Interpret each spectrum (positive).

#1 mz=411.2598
213.1232 100 C10H17N2O3+ loss of C10H18N2O2
70.0648 27 C4H8N+
116.0703 18 C5H10NO2+
214.1267 12
72.0806 12 C4H10N+
171.1490 5 C9H19N2O+
199.1439 2
-> [M+H]+ of C20H34N4O5; probably CC(C)C(N)C(=O)NC(C(=O)N1CCCC1C(=O)N1CCCC1C(=O)O)C(C)C or a near isomer. Class: Polypeptides. (p = 0.76). Retention 1.5 min.
Possible structures for C20H34N4O5 [M+H]+ (probability): CC(C)C(N)C(=O)NC(C(=O)N1CCCC1C(=O)N1CCCC1C(=O)O)C(C)C: 0.76; not listed: 0.24

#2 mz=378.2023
136.0754 100 C8H10NO+
116.0704 56 C5H10NO2+
263.1395 25
235.1437 25 C13H19N2O2+ loss of C6H9NO3
70.0647 24 C4H8N+
72.0807 13 C4H10N+
86.0595 9 C4H8NO+
137.0789 8
91.0546 5 C7H7+
119.0497 5 C8H7O+
-> Tentatively Tyr-Val-Pro, CC(C)C(NC(=O)C(N)Cc1ccc(O)cc1)C(=O)N1CCCC1C(=O)O or a related isomer (C19H27N3O5, [M+H]+). Class: Carboxylic acids and derivatives. (p = 0.52). Retention 1.7 min.
Possible structures for C19H27N3O5 [M+H]+ (probability): Val-Tyr-Pro, CC(C)C(N)C(=O)NC(Cc1ccc(O)cc1)C(=O)N1CCCC1C(=O)O: 0.27; Tyr-Val-Pro, CC(C)C(NC(=O)C(N)Cc1ccc(O)cc1)C(=O)N1CCCC1C(=O)O: 0.20; not listed: 0.53

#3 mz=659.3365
659.3340 100 precursor
72.0802 18 C4H10N+
171.1123 14 C8H15N2O2+
132.0767 12 C4H10N3O2+
243.1084 10 C9H15N4O4+
258.1082 10
86.0961 8 C5H12N+
129.1021 8 C6H13N2O+
259.0921 7
245.1141 7 C11H13N6O+
-> Likely formula C27H46N8O11 ([M+H]+, ion C27H47N8O11+). (p = 0.78). Retention 1.7 min.

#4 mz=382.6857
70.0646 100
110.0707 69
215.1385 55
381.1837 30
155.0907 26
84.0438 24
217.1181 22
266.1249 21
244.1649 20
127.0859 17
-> By mass alone: 127.0859 C6H11N2O+, 110.0707 C5H8N3+, 84.0438 C4H6NO+, 70.0646 C4H8N+. Possible markers: 110.0707 (histidine immonium), 84.0438 (glutamate or glutamine fragment), 70.0646 (proline immonium). Retention 1.9 min.

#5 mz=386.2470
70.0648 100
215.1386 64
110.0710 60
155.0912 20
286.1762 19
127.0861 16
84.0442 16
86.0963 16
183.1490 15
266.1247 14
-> Likely formula C18H32N4O5 ([M+H]+, ion C18H33N4O5+). The selected precursor is its M+1 isotope peak. (p = 0.79). Retention 2.0 min.

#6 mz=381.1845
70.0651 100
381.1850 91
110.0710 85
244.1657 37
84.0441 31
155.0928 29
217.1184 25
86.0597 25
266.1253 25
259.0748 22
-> By mass alone: 110.0710 C5H8N3+, 86.0597 C4H8NO+, 84.0441 C4H6NO+, 70.0651 C4H8N+. Possible markers: 110.0710 (histidine immonium), 84.0441 (glutamate or glutamine fragment), 70.0651 (proline immonium). Retention 2.0 min.

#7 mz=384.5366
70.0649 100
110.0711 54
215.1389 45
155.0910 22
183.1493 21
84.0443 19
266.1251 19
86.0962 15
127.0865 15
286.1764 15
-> By mass alone: 127.0865 C6H11N2O+, 110.0711 C5H8N3+, 86.0962 C5H12N+, 84.0443 C4H6NO+, 70.0649 C4H8N+. Possible markers: 110.0711 (histidine immonium), 86.0962 (leucine or isoleucine immonium), 84.0443 (glutamate or glutamine fragment). Retention 2.1 min.

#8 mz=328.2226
70.0648 100 C4H8N+
86.0962 64 C5H12N+
116.0700 63 C5H10NO2+
229.1549 50 C11H21N2O3+ loss of C5H9NO
185.1648 40 C10H21N2O+ loss of C6H9NO3
328.2235 36 precursor
72.0807 33 C4H10N+
213.1590 29 C11H21N2O2+ loss of C5H9NO2
234.0363 15
233.0358 14
-> Tentatively Leu-Val-Pro, CC(C)CC(N)C(=O)NC(C(=O)N1CCCC1C(=O)O)C(C)C or a related isomer (C16H29N3O4, [M+H]+). Class: Carboxylic acids and derivatives. (p = 0.51). Retention 2.1 min.
Possible structures for C16H29N3O4 [M+H]+ (probability): Ile-Val-Pro, CCC(C)C(N)C(=O)NC(C(=O)N1CCCC1C(=O)O)C(C)C: 0.14; Leu-Val-Pro, CC(C)CC(N)C(=O)NC(C(=O)N1CCCC1C(=O)O)C(C)C: 0.06; Val-Ile-Pro, CCC(C)C(NC(=O)C(N)C(C)C)C(=O)N1CCCC1C(=O)O: 0.06; not listed: 0.74

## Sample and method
Organism: Burkholderia cenocepacia
MS platform: impact II
Extract: C18 SPE
Method: positive mode, impact II
Strain: J2315
Medium: M9 minimal medium
Data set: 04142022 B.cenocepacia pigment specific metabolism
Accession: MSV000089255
